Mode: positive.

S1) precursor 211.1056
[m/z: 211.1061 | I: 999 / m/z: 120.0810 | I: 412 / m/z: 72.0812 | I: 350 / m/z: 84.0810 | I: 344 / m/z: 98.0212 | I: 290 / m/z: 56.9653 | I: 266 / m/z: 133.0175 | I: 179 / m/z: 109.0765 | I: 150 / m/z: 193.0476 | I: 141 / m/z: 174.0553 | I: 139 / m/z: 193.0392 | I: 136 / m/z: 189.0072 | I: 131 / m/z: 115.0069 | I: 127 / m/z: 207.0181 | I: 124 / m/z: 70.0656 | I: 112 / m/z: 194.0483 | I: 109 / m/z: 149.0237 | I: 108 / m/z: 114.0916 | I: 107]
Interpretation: Composition C8H16N2NaO3+; not identified further. Another ion of the same compound would help confirm this. Elutes at 0.6 min.

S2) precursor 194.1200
[m/z: 194.1178 | I: 999 [C11H16NO2+ (precursor)] / m/z: 135.0441 | I: 526 [C8H7O2+] / m/z: 58.0656 | I: 158 [C3H8N+] / m/z: 89.0598 | I: 80 / m/z: 177.0166 | I: 51 / m/z: 70.0654 | I: 44 [C4H8N+] / m/z: 100.0244 | I: 43 / m/z: 86.0965 | I: 40 [C5H12N+] / m/z: 117.0397 | I: 28 / m/z: 130.0168 | I: 28 / m/z: 76.9639 | I: 27 / m/z: 133.0861 | I: 26 / m/z: 107.0491 | I: 23 [C7H7O+] / m/z: 136.0478 | I: 22 / m/z: 112.9851 | I: 21 / m/z: 170.9735 | I: 20 / m/z: 94.9746 | I: 20 / m/z: 148.1124 | I: 16]
Interpretation: Ion C11H16NO2+, likely [M+H]+ of C11H15NO2; structure open. Estimated probability 0.80. Elutes at 0.6 min.
Possible structures for C11H15NO2 [M+H]+ (probability): Butyl 4-aminobenzoate, CCCCOC(=O)c1ccc(N)cc1 (0.20); pentyl pyridine-4-carboxylate, CCCCCOC(=O)c1ccncc1 (0.04); other (0.76)

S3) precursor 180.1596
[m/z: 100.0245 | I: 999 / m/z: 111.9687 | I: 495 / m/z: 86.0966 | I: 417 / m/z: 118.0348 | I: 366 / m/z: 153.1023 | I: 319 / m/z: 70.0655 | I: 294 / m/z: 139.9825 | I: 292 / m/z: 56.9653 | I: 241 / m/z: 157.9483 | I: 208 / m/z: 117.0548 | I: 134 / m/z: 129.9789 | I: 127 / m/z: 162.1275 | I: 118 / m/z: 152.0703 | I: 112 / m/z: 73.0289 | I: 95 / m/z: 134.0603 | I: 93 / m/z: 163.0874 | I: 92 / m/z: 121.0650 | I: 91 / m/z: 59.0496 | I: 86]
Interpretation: Likely inorganic or metal-containing ion. This scan alone may not settle the call. Estimated probability 0.78. Elutes at 0.6 min.

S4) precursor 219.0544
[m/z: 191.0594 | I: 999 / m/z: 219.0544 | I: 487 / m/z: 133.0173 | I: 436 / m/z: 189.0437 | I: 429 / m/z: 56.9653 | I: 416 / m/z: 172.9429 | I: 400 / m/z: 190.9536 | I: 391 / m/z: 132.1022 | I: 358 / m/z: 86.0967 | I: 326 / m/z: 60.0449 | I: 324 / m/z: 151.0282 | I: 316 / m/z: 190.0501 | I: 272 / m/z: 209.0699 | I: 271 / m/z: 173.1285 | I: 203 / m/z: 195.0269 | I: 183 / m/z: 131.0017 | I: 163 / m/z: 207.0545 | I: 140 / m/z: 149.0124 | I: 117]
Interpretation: Precursor loses CO to 191.0594, CH2O to 189.0437. Fragments with one fitting formula: 86.0967 C5H12N+, 60.0449 C2H6NO+. Commonly read as 86.0967 (leucine or isoleucine immonium), though other structures fit. Candidate ion formulas, none certain: C6H11N4O3S+ 0.24. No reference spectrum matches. Elutes at 0.7 min.

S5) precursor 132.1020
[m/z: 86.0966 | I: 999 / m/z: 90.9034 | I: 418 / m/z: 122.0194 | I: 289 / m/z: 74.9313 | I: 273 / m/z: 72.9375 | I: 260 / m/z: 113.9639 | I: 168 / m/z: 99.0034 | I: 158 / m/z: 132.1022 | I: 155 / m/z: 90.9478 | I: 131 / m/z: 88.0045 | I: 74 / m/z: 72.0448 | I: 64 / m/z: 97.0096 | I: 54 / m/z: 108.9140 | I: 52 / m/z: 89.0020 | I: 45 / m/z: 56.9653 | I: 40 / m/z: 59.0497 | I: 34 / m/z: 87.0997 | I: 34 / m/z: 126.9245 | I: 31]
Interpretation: Ion C6H14NO2+, likely [M+H]+ of C6H13NO2; structure open. Much of the strong signal is not assigned to this ion. Elutes at 0.7 min.

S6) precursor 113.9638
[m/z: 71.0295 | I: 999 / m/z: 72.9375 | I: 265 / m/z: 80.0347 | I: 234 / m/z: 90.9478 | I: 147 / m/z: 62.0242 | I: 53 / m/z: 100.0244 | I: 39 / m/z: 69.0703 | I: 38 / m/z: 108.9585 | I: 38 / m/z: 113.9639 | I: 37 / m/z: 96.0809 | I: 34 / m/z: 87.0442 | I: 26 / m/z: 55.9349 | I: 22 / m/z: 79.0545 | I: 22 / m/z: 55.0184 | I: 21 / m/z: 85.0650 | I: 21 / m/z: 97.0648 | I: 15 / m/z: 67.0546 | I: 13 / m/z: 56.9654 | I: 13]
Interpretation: Likely iron adduct ion: FeC2H4NO+. This scan alone may not settle the call. Estimated probability 0.95. Elutes at 0.7 min.

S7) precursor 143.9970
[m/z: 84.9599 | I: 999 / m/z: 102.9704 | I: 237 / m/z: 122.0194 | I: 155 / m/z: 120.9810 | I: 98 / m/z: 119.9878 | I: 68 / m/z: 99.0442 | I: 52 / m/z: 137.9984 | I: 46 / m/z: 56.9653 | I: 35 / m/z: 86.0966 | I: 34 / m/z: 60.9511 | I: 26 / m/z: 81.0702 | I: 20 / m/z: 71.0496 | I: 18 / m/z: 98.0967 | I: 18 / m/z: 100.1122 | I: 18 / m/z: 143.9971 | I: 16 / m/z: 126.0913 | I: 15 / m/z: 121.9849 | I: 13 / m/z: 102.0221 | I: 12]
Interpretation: Likely inorganic or metal-containing ion. Estimated probability 0.80. Elutes at 0.7 min.

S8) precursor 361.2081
[m/z: 86.0966 | I: 999 [C5H12N+] / m/z: 185.1651 | I: 222 [C10H21N2O+] / m/z: 72.0811 | I: 221 [C4H10N+] / m/z: 173.1287 | I: 144 [C8H17N2O2+] / m/z: 143.1179 | I: 95 [C7H15N2O+] / m/z: 189.1232 | I: 65 [C8H17N2O3+] / m/z: 87.0998 | I: 63 / m/z: 203.1384 | I: 63 [C9H19N2O3+] / m/z: 213.1605 | I: 60 [C11H21N2O2+] / m/z: 173.0926 | I: 57 [C7H13N2O3+] / m/z: 85.0286 | I: 56 [C4H5O2+] / m/z: 88.0395 | I: 54 [C3H6NO2+] / m/z: 230.0773 | I: 50 [C8H12N3O5+] / m/z: 157.1339 | I: 47 [C8H17N2O+] / m/z: 131.0816 | I: 46 [C5H11N2O2+] / m/z: 171.1131 | I: 46 [C8H15N2O2+] / m/z: 74.0603 | I: 44 [C3H8NO+] / m/z: 159.0765 | I: 43 [C6H11N2O3+]]
Interpretation: Ion C15H29N4O6+, likely [M+H]+ of C15H28N4O6; structure open. Estimated probability 0.88. Elutes at 0.7 min.

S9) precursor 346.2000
[m/z: 86.0966 | I: 999 [C5H12N+] / m/z: 346.1961 | I: 544 [C15H28N3O6+ (precursor)] / m/z: 72.0812 | I: 536 [C4H10N+] / m/z: 185.1650 | I: 332 [C10H21N2O+] / m/z: 247.1291 | I: 305 [C10H19N2O5+] / m/z: 157.1339 | I: 232 [C8H17N2O+] / m/z: 229.1182 | I: 128 [C10H17N2O4+] / m/z: 213.1598 | I: 122 [C11H21N2O2+] / m/z: 100.0759 | I: 115 [C5H10NO+] / m/z: 216.0991 | I: 107 [C8H14N3O4+] / m/z: 70.0655 | I: 95 [C4H8N+] / m/z: 161.0927 | I: 87 [C6H13N2O3+] / m/z: 185.1291 | I: 84 [C9H17N2O2+] / m/z: 60.0450 | I: 82 [C2H6NO+] / m/z: 203.1395 | I: 81 [C9H19N2O3+] / m/z: 87.1001 | I: 68 / m/z: 201.1237 | I: 67 [C9H17N2O3+] / m/z: 232.1013 | I: 66]
Interpretation: Ion C15H28N3O6+, likely [M+H]+ of C15H27N3O6; structure open. Class: Polypeptides. Estimated probability 0.95. Elutes at 0.7 min.
Possible structures for C15H27N3O6 [M+H]+ (probability): Val-Leu-Asp, CC(C)CC(NC(=O)C(N)C(C)C)C(=O)NC(CC(=O)O)C(=O)O (0.11); Val-Ile-Asp, CCC(C)C(NC(=O)C(N)C(C)C)C(=O)NC(CC(=O)O)C(=O)O (0.05); Leu-Val-Asp, CC(C)CC(N)C(=O)NC(C(=O)NC(CC(=O)O)C(=O)O)C(C)C (0.03); other (0.81)

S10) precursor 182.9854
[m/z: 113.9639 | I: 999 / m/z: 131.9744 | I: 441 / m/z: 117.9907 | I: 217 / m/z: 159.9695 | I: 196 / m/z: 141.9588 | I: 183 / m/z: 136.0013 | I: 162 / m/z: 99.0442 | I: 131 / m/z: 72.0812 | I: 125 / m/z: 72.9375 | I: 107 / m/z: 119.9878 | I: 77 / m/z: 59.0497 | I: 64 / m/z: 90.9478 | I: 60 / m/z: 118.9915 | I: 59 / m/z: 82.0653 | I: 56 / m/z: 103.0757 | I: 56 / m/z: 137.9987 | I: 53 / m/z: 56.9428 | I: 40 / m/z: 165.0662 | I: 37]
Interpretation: Likely iron adduct ion: FeC5H7N2O2+. This scan alone may not settle the call. Estimated probability 0.92. Elutes at 0.7 min.

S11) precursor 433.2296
[m/z: 72.0812 | I: 999 [C4H10N+] / m/z: 86.0966 | I: 827 [C5H12N+] / m/z: 187.1079 | I: 331 [C8H15N2O3+] / m/z: 159.1135 | I: 217 [C7H15N2O2+] / m/z: 148.0605 | I: 192 [C5H10NO4+] / m/z: 201.1232 | I: 188 [C9H17N2O3+] / m/z: 215.1040 | I: 163 [C9H15N2O4+] / m/z: 74.0604 | I: 126 [C3H8NO+] / m/z: 247.1297 | I: 116 [C10H19N2O5+] / m/z: 219.1338 | I: 106 [C9H19N2O4+] / m/z: 261.1454 | I: 94 [C11H21N2O5+] / m/z: 187.1437 | I: 93 [C9H19N2O2+] / m/z: 70.0656 | I: 91 [C4H8N+] / m/z: 183.1130 | I: 91 [C9H15N2O2+] / m/z: 215.1394 | I: 90 [C10H19N2O3+] / m/z: 173.1290 | I: 84 [C8H17N2O2+] / m/z: 173.0921 | I: 54 [C7H13N2O3+] / m/z: 286.1753 | I: 53 [C13H24N3O4+]]
Interpretation: Ion C18H33N4O8+, likely [M+H]+ of C18H32N4O8; structure open. Class: Polypeptides. This scan alone may not settle the call. Estimated probability 0.88. Elutes at 0.7 min.

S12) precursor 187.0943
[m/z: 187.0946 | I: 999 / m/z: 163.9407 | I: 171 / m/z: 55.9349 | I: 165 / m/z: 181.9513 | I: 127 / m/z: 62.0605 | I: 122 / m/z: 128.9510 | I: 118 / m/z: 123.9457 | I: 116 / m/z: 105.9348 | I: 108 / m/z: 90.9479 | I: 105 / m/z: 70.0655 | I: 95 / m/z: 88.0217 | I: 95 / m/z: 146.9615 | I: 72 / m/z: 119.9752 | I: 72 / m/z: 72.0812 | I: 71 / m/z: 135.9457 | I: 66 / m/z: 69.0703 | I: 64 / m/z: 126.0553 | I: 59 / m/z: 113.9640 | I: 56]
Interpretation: Fragments with one fitting formula: 126.0553 C6H8NO2+, 70.0655 C4H8N+, 62.0605 C2H8NO+. Commonly read as 70.0655 (proline immonium), though other structures fit. Formula: undetermined. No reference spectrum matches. Elutes at 0.7 min.

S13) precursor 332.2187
[m/z: 86.0966 | I: 999 [C5H12N+] / m/z: 185.1651 | I: 375 [C10H21N2O+] / m/z: 72.0812 | I: 230 [C4H10N+] / m/z: 215.1395 | I: 180 [C10H19N2O3+] / m/z: 213.1601 | I: 142 [C11H21N2O2+] / m/z: 201.0870 | I: 86 [C8H13N2O4+] / m/z: 243.1342 | I: 80 [C11H19N2O4+] / m/z: 102.0551 | I: 67 [C4H8NO2+] / m/z: 102.0918 | I: 61 [C5H12NO+] / m/z: 84.0445 | I: 47 [C4H6NO+] / m/z: 157.1339 | I: 41 [C8H17N2O+] / m/z: 87.0999 | I: 37 / m/z: 90.0550 | I: 37 / m/z: 130.0498 | I: 36 / m/z: 201.1239 | I: 32 / m/z: 120.0662 | I: 28 / m/z: 219.0991 | I: 24 / m/z: 80.9482 | I: 23]
Interpretation: [M+H]+ of C15H29N3O5; a weak lead is Leu-Val-Thr, CC(C)CC(N)C(=O)NC(C(=O)NC(C(=O)O)C(C)O)C(C)C or something close to it. Class: Polypeptides. Estimated probability 0.50. Elutes at 0.7 min.
Possible structures for C15H29N3O5 [M+H]+ (probability): Leu-Val-Thr, CC(C)CC(N)C(=O)NC(C(=O)NC(C(=O)O)C(C)O)C(C)C (0.09); Val-Leu-Thr, CC(C)CC(NC(=O)C(N)C(C)C)C(=O)NC(C(=O)O)C(C)O (0.05); Ile-Val-Thr, CCC(C)C(N)C(=O)NC(C(=O)NC(C(=O)O)C(C)O)C(C)C (0.04); other (0.82)

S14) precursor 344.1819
[m/z: 231.0980 | I: 999 [C9H15N2O5+] / m/z: 70.0655 | I: 970 [C4H8N+] / m/z: 86.0966 | I: 678 [C5H12N+] / m/z: 157.1338 | I: 266 [C8H17N2O+] / m/z: 72.0812 | I: 216 [C4H10N+] / m/z: 344.1832 | I: 176 [C15H26N3O6+ (precursor)] / m/z: 161.0923 | I: 146 [C6H13N2O3+] / m/z: 183.1493 | I: 123 [C10H19N2O+] / m/z: 116.0711 | I: 115 [C5H10NO2+] / m/z: 185.1293 | I: 112 [C9H17N2O2+] / m/z: 211.1448 | I: 111 [C11H19N2O2+] / m/z: 221.0678 | I: 95 / m/z: 209.0677 | I: 67 / m/z: 238.0937 | I: 55 / m/z: 203.1391 | I: 49 [C9H19N2O3+] / m/z: 98.0603 | I: 28 / m/z: 173.0927 | I: 26 / m/z: 232.1006 | I: 26]
Interpretation: [M+H]+ of C15H25N3O6; a weak lead is Ile-Pro-Asp, CCC(C)C(N)C(=O)N1CCCC1C(=O)NC(CC(=O)O)C(=O)O or something close to it. Estimated probability 0.52. Elutes at 0.7 min.
Possible structures for C15H25N3O6 [M+H]+ (probability): Leu-Pro-Asp, CC(C)CC(N)C(=O)N1CCCC1C(=O)NC(CC(=O)O)C(=O)O (0.28); Ile-Pro-Asp, CCC(C)C(N)C(=O)N1CCCC1C(=O)NC(CC(=O)O)C(=O)O (0.09); other (0.63)

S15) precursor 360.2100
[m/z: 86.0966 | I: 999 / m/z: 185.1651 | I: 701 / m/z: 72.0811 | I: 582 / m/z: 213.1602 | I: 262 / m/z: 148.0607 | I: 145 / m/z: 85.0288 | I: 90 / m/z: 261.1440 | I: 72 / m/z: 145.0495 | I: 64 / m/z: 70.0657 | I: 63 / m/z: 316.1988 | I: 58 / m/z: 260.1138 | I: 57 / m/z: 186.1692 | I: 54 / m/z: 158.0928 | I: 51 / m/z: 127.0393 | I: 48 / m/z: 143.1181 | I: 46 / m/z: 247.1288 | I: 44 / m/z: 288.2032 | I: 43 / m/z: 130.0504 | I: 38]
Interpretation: Fragments with one fitting formula: 86.0966 C5H12N+, 85.0288 C4H5O2+, 72.0811 C4H10N+, 70.0657 C4H8N+. Commonly read as 86.0966 (leucine or isoleucine immonium), though other structures fit. Formula: undetermined. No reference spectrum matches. Elutes at 0.7 min.

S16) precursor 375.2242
[m/z: 86.0966 | I: 999 [C5H12N+] / m/z: 72.0812 | I: 704 [C4H10N+] / m/z: 88.0394 | I: 161 [C3H6NO2+] / m/z: 159.1130 | I: 158 [C7H15N2O2+] / m/z: 133.0609 | I: 149 [C4H9N2O3+] / m/z: 187.1084 | I: 141 [C8H15N2O3+] / m/z: 244.0925 | I: 139 [C9H14N3O5+] / m/z: 201.1247 | I: 135 [C9H17N2O3+] / m/z: 189.1232 | I: 134 [C8H17N2O3+] / m/z: 70.0656 | I: 95 [C4H8N+] / m/z: 157.0975 | I: 93 [C7H13N2O2+] / m/z: 143.1185 | I: 85 [C7H15N2O+] / m/z: 129.1027 | I: 83 [C6H13N2O+] / m/z: 203.1393 | I: 78 [C9H19N2O3+] / m/z: 132.1025 | I: 75 [C6H14NO2+] / m/z: 173.0928 | I: 69 [C7H13N2O3+] / m/z: 187.1445 | I: 68 [C9H19N2O2+] / m/z: 84.0445 | I: 56 [C4H6NO+]]
Interpretation: Ion formula probably C16H31N4O6+. Estimated probability 0.69. Elutes at 0.7 min.
Possible structures for C16H30N4O6 [M+H]+ (probability): CCC(C)C(NC(=O)C(N)C(N)C(=O)NC(C(=O)O)C(C)CC)C(=O)O (0.08); CCC(C)C(NC(=O)C(CO)NC(=O)C(NC(=O)CN)C(C)C)C(=O)O (in silico) (0.03); other (0.89)

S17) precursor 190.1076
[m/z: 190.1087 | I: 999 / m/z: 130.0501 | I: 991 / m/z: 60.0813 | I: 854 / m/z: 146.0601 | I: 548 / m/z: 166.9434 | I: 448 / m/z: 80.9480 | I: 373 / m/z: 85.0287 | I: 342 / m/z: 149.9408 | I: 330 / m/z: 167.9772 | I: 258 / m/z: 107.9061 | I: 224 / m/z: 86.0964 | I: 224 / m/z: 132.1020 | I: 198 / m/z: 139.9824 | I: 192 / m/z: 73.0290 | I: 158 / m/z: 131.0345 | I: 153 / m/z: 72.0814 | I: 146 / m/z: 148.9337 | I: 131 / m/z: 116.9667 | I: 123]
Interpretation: Composition C8H16NO4+; not identified further. Elutes at 0.7 min.

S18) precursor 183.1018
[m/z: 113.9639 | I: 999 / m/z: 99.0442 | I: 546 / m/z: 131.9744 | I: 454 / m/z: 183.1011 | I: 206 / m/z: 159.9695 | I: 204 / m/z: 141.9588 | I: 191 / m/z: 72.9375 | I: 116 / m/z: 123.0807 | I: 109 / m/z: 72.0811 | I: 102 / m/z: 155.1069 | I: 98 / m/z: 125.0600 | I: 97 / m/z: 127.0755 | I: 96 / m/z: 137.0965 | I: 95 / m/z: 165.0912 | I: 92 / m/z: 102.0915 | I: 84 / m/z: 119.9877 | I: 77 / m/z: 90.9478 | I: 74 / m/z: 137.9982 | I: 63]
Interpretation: Ion formula probably C10H15O3+. Much of the strong signal is not assigned to this ion. Elutes at 0.8 min.

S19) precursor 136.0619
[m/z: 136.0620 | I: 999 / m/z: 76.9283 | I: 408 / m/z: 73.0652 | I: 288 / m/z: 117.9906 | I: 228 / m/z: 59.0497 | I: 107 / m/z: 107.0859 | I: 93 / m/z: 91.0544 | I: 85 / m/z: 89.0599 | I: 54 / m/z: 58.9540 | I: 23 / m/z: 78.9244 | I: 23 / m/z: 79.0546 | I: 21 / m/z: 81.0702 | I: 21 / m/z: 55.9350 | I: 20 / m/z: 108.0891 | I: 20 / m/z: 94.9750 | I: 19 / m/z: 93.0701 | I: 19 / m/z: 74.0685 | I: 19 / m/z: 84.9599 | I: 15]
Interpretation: Ion formula probably C5H6N5+. This scan alone may not settle the call. Elutes at 0.8 min.

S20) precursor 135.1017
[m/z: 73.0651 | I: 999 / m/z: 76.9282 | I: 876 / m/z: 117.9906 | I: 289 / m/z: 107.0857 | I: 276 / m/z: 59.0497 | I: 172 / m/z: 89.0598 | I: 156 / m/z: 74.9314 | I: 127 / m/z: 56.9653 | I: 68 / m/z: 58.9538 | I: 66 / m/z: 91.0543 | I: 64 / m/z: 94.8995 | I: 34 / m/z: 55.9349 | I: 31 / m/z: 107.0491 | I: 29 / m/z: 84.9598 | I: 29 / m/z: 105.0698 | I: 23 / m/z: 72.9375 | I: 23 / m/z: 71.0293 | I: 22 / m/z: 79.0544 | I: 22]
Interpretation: [M+H]+ of C6H14O3; best candidate, uncertain: 2-(2-Ethoxyethoxy)ethanol, CCOCCOCCO. Much of the strong signal is not assigned to this ion. Elutes at 0.8 min.

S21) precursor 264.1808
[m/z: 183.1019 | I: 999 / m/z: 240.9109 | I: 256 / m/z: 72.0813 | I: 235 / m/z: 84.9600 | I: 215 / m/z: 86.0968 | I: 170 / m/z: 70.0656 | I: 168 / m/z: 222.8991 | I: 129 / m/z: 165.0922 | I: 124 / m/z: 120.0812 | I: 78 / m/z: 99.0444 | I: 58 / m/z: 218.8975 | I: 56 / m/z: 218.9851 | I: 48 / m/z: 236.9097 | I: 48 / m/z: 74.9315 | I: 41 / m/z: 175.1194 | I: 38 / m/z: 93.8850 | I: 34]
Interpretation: Candidate ion formulas, none certain: C12H26NO5+ 0.72. Under C12H26NO5+: peaks explained: 183.1019 C10H15O3+, 165.0922 C10H13O2+, 99.0444 C5H7O2+. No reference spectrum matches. Elutes at 0.8 min.

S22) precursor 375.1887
[m/z: 86.0966 | I: 999 [C5H12N+] / m/z: 72.0811 | I: 476 [C4H10N+] / m/z: 191.1028 | I: 172 [C7H15N2O4+] / m/z: 159.1129 | I: 168 [C7H15N2O2+] / m/z: 187.1445 | I: 161 [C9H19N2O2+] / m/z: 132.1023 | I: 160 [C6H14NO2+] / m/z: 244.0933 | I: 159 [C9H14N3O5+] / m/z: 84.0445 | I: 156 [C4H6NO+] / m/z: 157.1337 | I: 146 [C8H17N2O+] / m/z: 187.1083 | I: 140 [C8H15N2O3+] / m/z: 201.1235 | I: 130 [C9H17N2O3+] / m/z: 74.0603 | I: 124 [C3H8NO+] / m/z: 226.0826 | I: 121 [C9H12N3O4+] / m/z: 143.1181 | I: 119 [C7H15N2O+] / m/z: 189.1236 | I: 117 [C8H17N2O3+] / m/z: 133.0608 | I: 116 [C4H9N2O3+] / m/z: 70.0655 | I: 111 [C4H8N+] / m/z: 203.1394 | I: 102 [C9H19N2O3+]]
Interpretation: Ion C15H27N4O7+, likely [M+H]+ of C15H26N4O7; structure open. This scan alone may not settle the call. Estimated probability 0.84. Elutes at 0.8 min.

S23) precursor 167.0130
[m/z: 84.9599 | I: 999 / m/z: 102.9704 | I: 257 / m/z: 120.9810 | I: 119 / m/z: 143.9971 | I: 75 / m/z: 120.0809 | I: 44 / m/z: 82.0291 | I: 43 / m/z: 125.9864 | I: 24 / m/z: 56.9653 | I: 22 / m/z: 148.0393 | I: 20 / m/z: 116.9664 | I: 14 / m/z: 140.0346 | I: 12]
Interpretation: Likely inorganic or metal-containing ion. Estimated probability 0.80. Elutes at 0.8 min.

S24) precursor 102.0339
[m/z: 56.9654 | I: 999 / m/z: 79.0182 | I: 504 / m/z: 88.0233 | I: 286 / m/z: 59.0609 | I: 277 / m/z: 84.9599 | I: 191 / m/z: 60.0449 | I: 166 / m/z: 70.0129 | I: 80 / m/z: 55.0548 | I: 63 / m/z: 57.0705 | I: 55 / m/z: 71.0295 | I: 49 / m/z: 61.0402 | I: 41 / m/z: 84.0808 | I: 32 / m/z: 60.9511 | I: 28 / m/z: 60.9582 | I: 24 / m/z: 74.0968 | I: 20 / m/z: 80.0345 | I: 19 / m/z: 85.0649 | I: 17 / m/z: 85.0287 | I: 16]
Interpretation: Formula: undetermined. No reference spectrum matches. Elutes at 0.9 min.

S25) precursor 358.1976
[m/z: 70.0655 | I: 999 [C4H8N+] / m/z: 245.1135 | I: 971 [C10H17N2O5+] / m/z: 86.0966 | I: 345 [C5H12N+] / m/z: 72.0812 | I: 181 [C4H10N+] / m/z: 358.1978 | I: 178 [C16H28N3O6+ (precursor)] / m/z: 211.1440 | I: 127 [C11H19N2O2+] / m/z: 183.1495 | I: 123 [C10H19N2O+] / m/z: 171.1135 | I: 77 [C8H15N2O2+] / m/z: 143.1180 | I: 73 [C7H15N2O+] / m/z: 189.1236 | I: 66 [C8H17N2O3+] / m/z: 148.0607 | I: 66 [C5H10NO4+] / m/z: 246.1161 | I: 60 / m/z: 199.1806 | I: 57 [C11H23N2O+] / m/z: 71.0690 | I: 46 / m/z: 185.1649 | I: 42 [C10H21N2O+] / m/z: 173.0924 | I: 38 / m/z: 129.1025 | I: 36 / m/z: 133.0610 | I: 22]
Interpretation: [M+H]+ of C16H27N3O6; a weak lead is Ile-Pro-Glu, CCC(C)C(N)C(=O)N1CCCC1C(=O)NC(CCC(=O)O)C(=O)O or something close to it. Estimated probability 0.53. Elutes at 0.9 min.
Possible structures for C16H27N3O6 [M+H]+ (probability): Ile-Pro-Glu, CCC(C)C(N)C(=O)N1CCCC1C(=O)NC(CCC(=O)O)C(=O)O (0.13); Leu-Pro-Glu, CC(C)CC(N)C(=O)N1CCCC1C(=O)NC(CCC(=O)O)C(=O)O (0.10); other (0.77)

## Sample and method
Source given for the study: environmental samples
MS platform: Q Exactive
Preparation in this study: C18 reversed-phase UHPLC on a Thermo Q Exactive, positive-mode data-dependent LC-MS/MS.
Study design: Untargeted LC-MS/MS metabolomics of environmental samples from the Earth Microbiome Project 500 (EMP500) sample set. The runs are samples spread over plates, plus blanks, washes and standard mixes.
Sample metadata: method: C18 reversed-phase UHPLC, Q Exactive, positive mode
Dataset: EMP 500 Metabolomics
Accession: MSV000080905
